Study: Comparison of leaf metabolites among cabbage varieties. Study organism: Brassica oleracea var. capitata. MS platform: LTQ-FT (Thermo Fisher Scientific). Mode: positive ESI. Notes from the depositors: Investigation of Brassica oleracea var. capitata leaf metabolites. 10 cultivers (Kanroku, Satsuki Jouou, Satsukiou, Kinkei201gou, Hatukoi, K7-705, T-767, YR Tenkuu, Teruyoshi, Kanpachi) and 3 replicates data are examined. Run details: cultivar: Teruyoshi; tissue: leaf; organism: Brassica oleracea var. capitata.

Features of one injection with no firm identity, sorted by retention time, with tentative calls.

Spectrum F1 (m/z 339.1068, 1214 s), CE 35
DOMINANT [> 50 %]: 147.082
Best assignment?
Likely siloxane background ion. A better scan would help confirm this.

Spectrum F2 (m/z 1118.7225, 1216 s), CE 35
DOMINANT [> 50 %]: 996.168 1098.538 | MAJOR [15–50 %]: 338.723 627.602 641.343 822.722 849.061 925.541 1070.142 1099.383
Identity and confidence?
Tentative composition C60H96N9O11+. Another ion of the same compound would help confirm this. Some main peaks are unassigned, so the spectrum may be mixed.

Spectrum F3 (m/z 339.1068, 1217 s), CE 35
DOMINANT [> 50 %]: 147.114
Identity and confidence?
Likely siloxane background ion. A better scan would help confirm this.

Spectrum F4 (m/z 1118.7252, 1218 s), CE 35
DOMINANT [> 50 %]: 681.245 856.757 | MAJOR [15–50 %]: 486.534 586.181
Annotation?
Tentative composition C60H96N9O11+. Another ion of the same compound would help confirm this.

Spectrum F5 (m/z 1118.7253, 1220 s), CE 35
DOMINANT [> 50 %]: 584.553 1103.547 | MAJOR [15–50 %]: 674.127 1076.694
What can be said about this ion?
Tentative composition C60H96N9O11+. Another ion of the same compound would help confirm this. Some main peaks are unassigned, so the spectrum may be mixed.

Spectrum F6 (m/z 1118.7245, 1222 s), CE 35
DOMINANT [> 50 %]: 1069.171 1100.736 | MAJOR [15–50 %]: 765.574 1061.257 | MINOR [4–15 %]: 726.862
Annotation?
Tentative composition C60H96N9O11+. Another ion of the same compound would help confirm this. Some main peaks are unassigned, so the spectrum may be mixed.

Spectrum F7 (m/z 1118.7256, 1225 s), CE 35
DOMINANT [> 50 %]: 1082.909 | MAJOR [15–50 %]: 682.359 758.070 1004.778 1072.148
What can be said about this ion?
Tentative composition C60H96N9O11+. Another ion of the same compound would help confirm this. Some main peaks are unassigned, so the spectrum may be mixed.

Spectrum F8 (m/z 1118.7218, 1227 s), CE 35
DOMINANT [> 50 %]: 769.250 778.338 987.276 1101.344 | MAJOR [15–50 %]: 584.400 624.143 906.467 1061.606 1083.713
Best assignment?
Tentative composition C60H96N9O11+. Another ion of the same compound would help confirm this. Some main peaks are unassigned, so the spectrum may be mixed.

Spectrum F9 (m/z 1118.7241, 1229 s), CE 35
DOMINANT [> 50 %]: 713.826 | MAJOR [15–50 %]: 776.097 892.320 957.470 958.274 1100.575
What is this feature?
Composition C60H96N9O11+; not identified further. Another ion of the same compound would help confirm this. Some main peaks are unassigned, so the spectrum may be mixed.

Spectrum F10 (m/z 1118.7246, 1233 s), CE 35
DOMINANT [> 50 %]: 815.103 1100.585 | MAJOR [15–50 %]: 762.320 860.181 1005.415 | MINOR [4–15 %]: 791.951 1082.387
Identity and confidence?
Tentative composition C60H96N9O11+. Another ion of the same compound would help confirm this. Some main peaks are unassigned, so the spectrum may be mixed.

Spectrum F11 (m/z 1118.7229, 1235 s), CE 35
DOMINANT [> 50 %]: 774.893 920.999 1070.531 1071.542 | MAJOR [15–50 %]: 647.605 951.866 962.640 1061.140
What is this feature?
Tentative composition C60H96N9O11+. Another ion of the same compound would help confirm this. Some main peaks are unassigned, so the spectrum may be mixed.

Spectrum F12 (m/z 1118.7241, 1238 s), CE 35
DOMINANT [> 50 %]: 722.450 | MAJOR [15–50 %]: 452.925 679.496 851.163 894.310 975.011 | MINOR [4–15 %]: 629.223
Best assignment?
Tentative composition C60H96N9O11+. Another ion of the same compound would help confirm this.
Peaks: 629.223 C28H33N6O11+

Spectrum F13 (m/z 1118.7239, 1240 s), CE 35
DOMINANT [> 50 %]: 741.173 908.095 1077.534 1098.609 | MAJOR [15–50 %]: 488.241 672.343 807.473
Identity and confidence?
Tentative composition C60H96N9O11+. Another ion of the same compound would help confirm this. Some main peaks are unassigned, so the spectrum may be mixed.

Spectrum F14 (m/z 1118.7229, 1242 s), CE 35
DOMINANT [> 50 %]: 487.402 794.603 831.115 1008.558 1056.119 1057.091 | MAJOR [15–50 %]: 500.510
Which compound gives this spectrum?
Tentative composition C60H96N9O11+. Another ion of the same compound would help confirm this. Some main peaks are unassigned, so the spectrum may be mixed.

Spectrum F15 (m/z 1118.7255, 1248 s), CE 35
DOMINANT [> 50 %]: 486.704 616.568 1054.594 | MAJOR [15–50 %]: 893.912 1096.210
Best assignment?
Tentative composition C60H96N9O11+. Another ion of the same compound would help confirm this. Some main peaks are unassigned, so the spectrum may be mixed.

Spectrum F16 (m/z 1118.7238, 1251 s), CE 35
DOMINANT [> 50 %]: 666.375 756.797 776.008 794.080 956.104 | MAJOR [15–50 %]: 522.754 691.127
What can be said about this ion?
Tentative composition C60H96N9O11+. Another ion of the same compound would help confirm this. Some main peaks are unassigned, so the spectrum may be mixed.

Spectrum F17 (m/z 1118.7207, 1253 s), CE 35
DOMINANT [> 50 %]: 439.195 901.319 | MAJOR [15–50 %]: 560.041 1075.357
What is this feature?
Tentative composition C60H96N9O11+. Another ion of the same compound would help confirm this. Some main peaks are unassigned, so the spectrum may be mixed.

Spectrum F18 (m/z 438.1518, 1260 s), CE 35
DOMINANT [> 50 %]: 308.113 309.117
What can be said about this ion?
Tentative composition C20H20N7O5+.

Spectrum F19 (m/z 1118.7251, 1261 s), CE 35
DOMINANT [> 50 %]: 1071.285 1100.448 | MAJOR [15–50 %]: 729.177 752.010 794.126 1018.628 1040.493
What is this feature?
Tentative composition C60H96N9O11+. Another ion of the same compound would help confirm this. Some main peaks are unassigned, so the spectrum may be mixed.
